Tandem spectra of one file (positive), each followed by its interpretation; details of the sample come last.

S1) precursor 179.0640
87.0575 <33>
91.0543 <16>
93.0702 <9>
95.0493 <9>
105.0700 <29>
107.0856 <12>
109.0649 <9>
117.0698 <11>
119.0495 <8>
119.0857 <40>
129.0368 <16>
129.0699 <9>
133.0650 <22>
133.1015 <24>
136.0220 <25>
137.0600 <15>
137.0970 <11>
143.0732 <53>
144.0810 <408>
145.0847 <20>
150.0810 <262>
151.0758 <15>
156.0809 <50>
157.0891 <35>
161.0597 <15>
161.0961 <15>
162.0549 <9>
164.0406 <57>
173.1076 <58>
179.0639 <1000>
Tentative composition C9H11N2S+. This spectrum alone may not be enough to confirm it. tR 262 s.

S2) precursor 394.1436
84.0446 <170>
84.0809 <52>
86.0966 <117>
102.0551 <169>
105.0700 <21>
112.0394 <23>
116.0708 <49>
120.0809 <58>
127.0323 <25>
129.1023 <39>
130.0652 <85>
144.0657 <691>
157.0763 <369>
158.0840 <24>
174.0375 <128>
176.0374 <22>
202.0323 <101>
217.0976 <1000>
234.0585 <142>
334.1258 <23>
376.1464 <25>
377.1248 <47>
Tentative formulas, best first: C18H24N3O5S+, score 0.73. If right, neutral C18H23N3O5S, [M+H]+. If C18H24N3O5S+: main product ions: 234.0585 C12H12NO2S+, 217.0976 C12H13N2O2+, 202.0323 C11H8NOS+, 174.0375 C10H8NS+, 157.0763 C10H9N2+, 144.0657 C6H10NO3+, 130.0652 C9H8N+, 120.0809 C8H10N+, 116.0708 C5H10NO2+, 102.0551 C4H8NO2+, 86.0966 C5H12N+, 84.0809 C5H10N+, 84.0446 C4H6NO+. tR 263 s.

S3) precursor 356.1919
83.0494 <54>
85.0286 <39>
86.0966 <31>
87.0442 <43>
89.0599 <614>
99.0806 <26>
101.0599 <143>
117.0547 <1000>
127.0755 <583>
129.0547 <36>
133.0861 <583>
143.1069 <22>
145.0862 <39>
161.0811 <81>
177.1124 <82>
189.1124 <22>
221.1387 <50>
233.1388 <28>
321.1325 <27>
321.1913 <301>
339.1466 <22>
C14H30NO9+; most likely C14H26O9 as [M+NH4]+. No structure assigned. tR 263 s.
Peak formulas, by exact mass: 83.0494: C5H7O+; 87.0442: C4H7O2+; 89.0599: C4H9O2+; 101.0599: C5H9O2+; 117.0547: C5H9O3+; 127.0755: C7H11O2+; 133.0861: C6H13O3+; 161.0811: C7H13O4+; 177.1124: C8H17O4+; 221.1387: C10H21O5+
Structure candidates for C14H26O9 [M+NH4]+, most likely first: O=C(O)CCOCCOCCOCCOCCOCCC(=O)O, p=0.16; other, p=0.84

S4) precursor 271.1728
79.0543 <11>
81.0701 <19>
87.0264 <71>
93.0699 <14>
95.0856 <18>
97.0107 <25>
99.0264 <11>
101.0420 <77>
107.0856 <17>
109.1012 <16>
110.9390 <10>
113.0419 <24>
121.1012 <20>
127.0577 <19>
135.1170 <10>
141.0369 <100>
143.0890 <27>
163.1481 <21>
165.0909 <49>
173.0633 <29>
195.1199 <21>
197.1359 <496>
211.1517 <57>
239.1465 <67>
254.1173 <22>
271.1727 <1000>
Tentative formulas, best first: C15H27O2S+, score 0.87. If C15H27O2S+: peaks explained: 239.1465 C14H23OS+, 211.1517 C13H23S+, 197.1359 C12H21S+, 195.1199 C12H19S+, 173.0633 C8H13O2S+, 165.0909 C10H13O2+, 163.1481 C12H19+, 143.0890 C8H15S+, 141.0369 C7H9OS+, 113.0419 C6H9S+, 101.0420 C5H9S+, 97.0107 C5H5S+, 87.0264 C4H7S+. Neutral losses: CH4O to 239.1465, C2H4O2 to 211.1517. tR 264 s.

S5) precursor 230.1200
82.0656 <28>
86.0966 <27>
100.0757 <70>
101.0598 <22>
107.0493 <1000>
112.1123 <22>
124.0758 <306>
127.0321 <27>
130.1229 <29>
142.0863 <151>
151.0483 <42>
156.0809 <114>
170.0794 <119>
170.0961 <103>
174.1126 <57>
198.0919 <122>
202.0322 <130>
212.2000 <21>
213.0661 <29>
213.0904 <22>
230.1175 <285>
Low-mass fragments fit 142.0863 C7H12NO2+, 124.0758 C7H10NO+, 100.0757 C5H10NO+. tR 264 s.

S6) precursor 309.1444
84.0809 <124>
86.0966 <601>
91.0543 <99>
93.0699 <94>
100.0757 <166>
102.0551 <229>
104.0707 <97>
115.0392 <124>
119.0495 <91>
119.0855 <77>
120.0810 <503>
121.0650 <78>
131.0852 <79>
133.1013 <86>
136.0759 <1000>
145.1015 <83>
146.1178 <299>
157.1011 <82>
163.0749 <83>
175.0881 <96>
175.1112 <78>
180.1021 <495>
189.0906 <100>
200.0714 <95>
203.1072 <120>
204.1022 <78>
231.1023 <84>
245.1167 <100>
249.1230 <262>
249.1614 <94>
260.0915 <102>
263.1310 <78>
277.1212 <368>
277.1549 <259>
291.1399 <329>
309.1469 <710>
Tentative formulas, best first: C15H21N2O5+, score 0.82. If right, neutral C15H20N2O5, [M+H]+. If C15H21N2O5+: fragments: 260.0915 C14H14NO4+, 249.1230 C13H17N2O3+, 231.1023 C14H15O3+, 204.1022 C12H14NO2+, 203.1072 C13H15O2+, 200.0714 C12H10NO2+, 189.0906 C12H13O2+, 180.1021 C10H14NO2+, 175.1112 C12H15O+, 163.0749 C10H11O2+, 157.1011 C12H13+, 146.1178 C7H16NO2+, 145.1015 C11H13+, 136.0759 C8H10NO+, 133.1013 C10H13+, 131.0852 C10H11+, 121.0650 C8H9O+, 120.0810 C8H10N+, 119.0855 C9H11+, 119.0495 C8H7O+, 115.0392 C5H7O3+, 104.0707 C4H10NO2+, 102.0551 C4H8NO2+, 100.0757 C5H10NO+, 93.0699 C7H9+, 91.0543 C7H7+, 86.0966 C5H12N+, 84.0809 C5H10N+. Neutral losses: C2H4O2 to 249.1230, C5H7NO3 to 180.1021. tR 265 s.

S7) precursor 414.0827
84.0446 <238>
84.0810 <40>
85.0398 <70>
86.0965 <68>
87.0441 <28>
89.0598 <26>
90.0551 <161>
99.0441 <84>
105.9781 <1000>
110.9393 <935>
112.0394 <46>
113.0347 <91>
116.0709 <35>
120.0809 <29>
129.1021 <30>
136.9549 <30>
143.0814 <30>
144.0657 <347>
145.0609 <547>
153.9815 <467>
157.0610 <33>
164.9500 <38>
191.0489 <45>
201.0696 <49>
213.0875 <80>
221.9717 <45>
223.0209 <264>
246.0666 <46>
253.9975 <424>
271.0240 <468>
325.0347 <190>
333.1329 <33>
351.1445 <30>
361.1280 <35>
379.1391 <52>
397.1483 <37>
C13H24N3O6S3+; most likely C13H23N3O6S3 as [M+H]+. No structure assigned. tR 265 s.
Peak formulas, by exact mass: 84.0446: C4H6NO+; 85.0398: C3H5N2O+; 86.0965: C5H12N+; 90.0551: C3H8NO2+; 99.0441: C5H7O2+; 112.0394: C5H6NO2+; 113.0347: C4H5N2O2+; 144.0657: C6H10NO3+; 145.0609: C5H9N2O3+; 153.9815: C2H4NO5S+; 191.0489: C6H11N2O3S+; 201.0696: C8H13N2O2S+; 213.0875: C9H13N2O4+; 223.0209: C6H11N2O3S2+; 253.9975: C7H12NO3S3+; 271.0240: C7H15N2O3S3+; 325.0347: C10H17N2O4S3+ loss of C3H7NO2
Structure candidates for C13H23N3O6S3 [M+H]+, most likely first: COC(=O)CNC(=O)C(CSSSC)NC(=O)CCC(N)C(=O)OC (in silico), p=0.14; other, p=0.86

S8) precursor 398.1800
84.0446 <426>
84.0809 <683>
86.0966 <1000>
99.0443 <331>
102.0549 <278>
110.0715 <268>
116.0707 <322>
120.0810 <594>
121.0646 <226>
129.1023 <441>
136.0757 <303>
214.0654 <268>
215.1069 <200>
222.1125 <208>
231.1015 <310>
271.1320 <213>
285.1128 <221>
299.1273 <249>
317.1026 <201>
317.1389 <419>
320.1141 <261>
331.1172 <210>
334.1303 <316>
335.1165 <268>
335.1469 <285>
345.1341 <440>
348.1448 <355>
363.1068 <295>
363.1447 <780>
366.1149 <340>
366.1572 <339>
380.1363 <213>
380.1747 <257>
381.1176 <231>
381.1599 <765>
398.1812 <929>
Tentative composition C19H28NO8+. This scan alone may not settle the call. tR 265 s.
Peak formulas, by exact mass: 99.0443: C5H7O2+; 121.0646: C8H9O+; 215.1069: C14H15O2+; 222.1125: C12H16NO3+; 231.1015: C14H15O3+; 285.1128: C17H17O4+; 299.1273: C18H19O4+ loss of CH9NO4; 317.1026: C17H17O6+ loss of C2H11NO2; 317.1389: C18H21O5+ loss of CH7NO3; 320.1141: C16H18NO6+ loss of C3H10O2; 331.1172: C18H19O6+ loss of CH9NO2; 345.1341: C19H21O6+ loss of 2 H2O + NH3; 348.1448: C18H22NO6+ loss of CH6O2; 363.1447: C19H23O7+ loss of H2O + NH3; 398.1812: C19H28NO8+ (precursor)

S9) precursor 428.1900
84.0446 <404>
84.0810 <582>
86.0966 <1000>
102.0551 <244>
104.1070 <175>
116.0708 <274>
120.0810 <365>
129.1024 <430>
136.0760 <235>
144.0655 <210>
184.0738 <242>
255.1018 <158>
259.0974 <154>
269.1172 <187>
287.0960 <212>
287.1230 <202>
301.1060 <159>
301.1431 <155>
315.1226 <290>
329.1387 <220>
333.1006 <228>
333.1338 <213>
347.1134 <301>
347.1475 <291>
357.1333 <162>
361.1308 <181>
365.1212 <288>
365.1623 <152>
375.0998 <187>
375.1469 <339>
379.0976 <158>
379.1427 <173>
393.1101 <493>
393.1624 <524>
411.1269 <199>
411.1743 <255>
Low-mass fragments fit 144.0655 C6H10NO3+, 136.0760 C8H10NO+, 129.1024 C6H13N2O+, 120.0810 C8H10N+, 116.0708 C5H10NO2+, 104.1070 C5H14NO+, 102.0551 C4H8NO2+, 86.0966 C5H12N+, 84.0810 C5H10N+, 84.0446 C4H6NO+. tR 266 s.

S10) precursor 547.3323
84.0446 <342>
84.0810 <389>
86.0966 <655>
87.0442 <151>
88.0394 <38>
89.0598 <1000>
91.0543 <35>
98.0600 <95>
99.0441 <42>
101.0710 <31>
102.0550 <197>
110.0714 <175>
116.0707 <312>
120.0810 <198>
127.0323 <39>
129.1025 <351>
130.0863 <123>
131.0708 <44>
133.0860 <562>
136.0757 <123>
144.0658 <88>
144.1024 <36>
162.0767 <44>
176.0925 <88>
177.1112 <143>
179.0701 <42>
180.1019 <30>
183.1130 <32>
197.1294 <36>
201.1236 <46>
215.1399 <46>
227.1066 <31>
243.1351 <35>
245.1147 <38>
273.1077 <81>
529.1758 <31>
Low-mass fragments fit 144.0658 C6H10NO3+, 136.0757 C8H10NO+, 133.0860 C6H13O3+, 130.0863 C6H12NO2+, 129.1025 C6H13N2O+, 120.0810 C8H10N+, 116.0707 C5H10NO2+, 110.0714 C5H8N3+, 102.0550 C4H8NO2+, 98.0600 C5H8NO+, 89.0598 C4H9O2+, 87.0442 C4H7O2+, 86.0966 C5H12N+, 84.0810 C5H10N+, 84.0446 C4H6NO+. tR 267 s.

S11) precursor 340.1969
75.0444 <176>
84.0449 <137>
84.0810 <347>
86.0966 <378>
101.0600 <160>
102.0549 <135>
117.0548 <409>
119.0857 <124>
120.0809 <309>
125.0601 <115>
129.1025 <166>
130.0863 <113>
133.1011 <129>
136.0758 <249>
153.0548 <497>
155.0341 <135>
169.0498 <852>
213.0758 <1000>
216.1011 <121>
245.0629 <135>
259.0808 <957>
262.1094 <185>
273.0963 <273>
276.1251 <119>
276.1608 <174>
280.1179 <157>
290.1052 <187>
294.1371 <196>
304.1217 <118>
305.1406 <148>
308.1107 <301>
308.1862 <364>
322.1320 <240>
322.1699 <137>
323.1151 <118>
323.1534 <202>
Tentative composition C14H30NO8+. This scan alone may not settle the call. tR 268 s.

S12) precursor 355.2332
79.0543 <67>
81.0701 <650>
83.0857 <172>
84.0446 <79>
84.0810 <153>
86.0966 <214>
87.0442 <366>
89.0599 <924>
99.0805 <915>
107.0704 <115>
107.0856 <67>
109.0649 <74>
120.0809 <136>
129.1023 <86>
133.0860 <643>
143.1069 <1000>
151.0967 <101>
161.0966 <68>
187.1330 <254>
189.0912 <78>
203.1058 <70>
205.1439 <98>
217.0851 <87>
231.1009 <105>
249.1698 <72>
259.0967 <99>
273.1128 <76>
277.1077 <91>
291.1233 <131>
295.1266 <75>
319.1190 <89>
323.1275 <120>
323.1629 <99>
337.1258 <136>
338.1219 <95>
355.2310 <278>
Low-mass fragments fit 151.0967 C6H15O4+, 143.1069 C8H15O2+, 133.0860 C6H13O3+, 129.1023 C6H13N2O+, 120.0809 C8H10N+, 109.0649 C7H9O+, 107.0856 C8H11+, 107.0704 C4H11O3+, 99.0805 C6H11O+, 89.0599 C4H9O2+, 87.0442 C4H7O2+, 86.0966 C5H12N+, 84.0810 C5H10N+, 84.0446 C4H6NO+, 83.0857 C6H11+, 81.0701 C6H9+, 79.0543 C6H7+. tR 268 s.

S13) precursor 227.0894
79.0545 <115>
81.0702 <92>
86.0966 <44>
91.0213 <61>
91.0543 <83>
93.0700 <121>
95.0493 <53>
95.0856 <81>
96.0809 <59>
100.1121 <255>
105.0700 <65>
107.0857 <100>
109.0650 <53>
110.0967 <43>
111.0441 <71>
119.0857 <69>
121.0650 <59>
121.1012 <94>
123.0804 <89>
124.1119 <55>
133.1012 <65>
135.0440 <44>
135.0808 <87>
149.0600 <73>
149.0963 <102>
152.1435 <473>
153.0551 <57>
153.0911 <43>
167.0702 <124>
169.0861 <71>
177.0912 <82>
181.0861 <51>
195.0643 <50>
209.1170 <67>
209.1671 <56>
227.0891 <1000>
C9H16NaO5+; most likely C9H16O5 as [M+Na]+. No structure assigned. This ion alone may not settle the call. tR 269 s.
Peak formulas, by exact mass: 79.0545: C6H7+; 81.0702: C6H9+; 91.0543: C7H7+; 93.0700: C7H9+; 95.0493: C6H7O+; 95.0856: C7H11+; 105.0700: C8H9+; 107.0857: C8H11+; 109.0650: C7H9O+; 111.0441: C6H7O2+; 119.0857: C9H11+; 121.0650: C8H9O+; 123.0804: C8H11O+; 135.0440: C8H7O2+ loss of CH9NaO3; 135.0808: C9H11O+ loss of H5NaO4; 149.0600: C9H9O2+ loss of H7NaO3; 153.0551: C8H9O3+ loss of CH7NaO2; 153.0911: C9H13O2+ loss of H3NaO3; 167.0702: C9H11O3+ loss of H5NaO2; 169.0861: C9H13O3+ loss of H3NaO2; 227.0891: C9H16NaO5+ (precursor)

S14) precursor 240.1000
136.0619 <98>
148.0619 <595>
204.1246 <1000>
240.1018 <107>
Tentative composition C10H15ClN5+. tR 270 s.
Peak formulas, by exact mass: 136.0619: C5H6N5+; 148.0619: C6H6N5+ loss of C4H9Cl; 204.1246: C10H14N5+ loss of HCl; 240.1018: C10H15ClN5+ (precursor)

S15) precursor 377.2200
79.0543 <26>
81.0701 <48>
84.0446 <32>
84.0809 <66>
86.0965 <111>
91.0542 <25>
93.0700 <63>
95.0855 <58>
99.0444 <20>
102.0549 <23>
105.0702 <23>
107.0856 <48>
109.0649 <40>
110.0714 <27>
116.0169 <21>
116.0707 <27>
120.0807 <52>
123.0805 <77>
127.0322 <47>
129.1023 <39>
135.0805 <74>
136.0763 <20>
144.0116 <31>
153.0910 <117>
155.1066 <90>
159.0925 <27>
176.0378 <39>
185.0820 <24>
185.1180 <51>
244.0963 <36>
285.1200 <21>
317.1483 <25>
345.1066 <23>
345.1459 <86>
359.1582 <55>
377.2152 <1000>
Tentative formulas, best first: C17H34N2O5P+, score 0.11. Low-mass fragments fit 155.1066 C9H15O2+, 136.0763 C8H10NO+, 135.0805 C9H11O+, 129.1023 C6H13N2O+, 123.0805 C8H11O+, 120.0807 C8H10N+, 116.0707 C5H10NO2+, 110.0714 C5H8N3+, 109.0649 C7H9O+, 107.0856 C8H11+, 105.0702 C8H9+, 102.0549 C4H8NO2+, 99.0444 C5H7O2+, 95.0855 C7H11+, 93.0700 C7H9+, 91.0542 C7H7+, 86.0965 C5H12N+, 84.0809 C5H10N+, 84.0446 C4H6NO+, 81.0701 C6H9+, 79.0543 C6H7+. tR 270 s.

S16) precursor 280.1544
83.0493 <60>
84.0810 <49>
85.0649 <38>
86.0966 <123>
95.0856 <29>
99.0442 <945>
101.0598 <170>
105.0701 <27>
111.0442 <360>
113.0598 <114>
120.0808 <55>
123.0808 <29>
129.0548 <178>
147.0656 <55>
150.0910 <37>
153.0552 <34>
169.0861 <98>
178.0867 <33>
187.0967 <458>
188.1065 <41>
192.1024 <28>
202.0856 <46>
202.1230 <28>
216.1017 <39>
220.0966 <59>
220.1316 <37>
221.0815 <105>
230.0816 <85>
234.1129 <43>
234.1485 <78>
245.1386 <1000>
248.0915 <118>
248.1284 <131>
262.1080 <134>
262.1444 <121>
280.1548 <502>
Tentative composition C15H22NO4+. tR 271 s.
Peak formulas, by exact mass: 83.0493: C5H7O+; 84.0810: C5H10N+; 86.0966: C5H12N+; 99.0442: C5H7O2+; 101.0598: C5H9O2+; 111.0442: C6H7O2+; 113.0598: C6H9O2+; 120.0808: C8H10N+; 129.0548: C6H9O3+; 147.0656: C6H11O4+; 169.0861: C9H13O3+; 187.0967: C9H15O4+ loss of C6H7N; 188.1065: C12H14NO+ loss of C3H8O3; 202.0856: C12H12NO2+ loss of C3H10O2; 220.0966: C12H14NO3+ loss of C3H8O; 221.0815: C12H13O4+ loss of C3H9N; 234.1129: C13H16NO3+ loss of C2H6O; 234.1485: C14H20NO2+ loss of CH2O2; 248.1284: C14H18NO3+ loss of CH4O; 262.1444: C15H20NO3+ loss of H2O; 280.1548: C15H22NO4+ (precursor)

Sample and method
Source given for the study: environmental samples
MS platform: Q Exactive
Setting: coral reef, Moorea
Extract: solid-phase extraction (PPL)
Material: reef seawater dissolved organic matter (PPL extract)
Data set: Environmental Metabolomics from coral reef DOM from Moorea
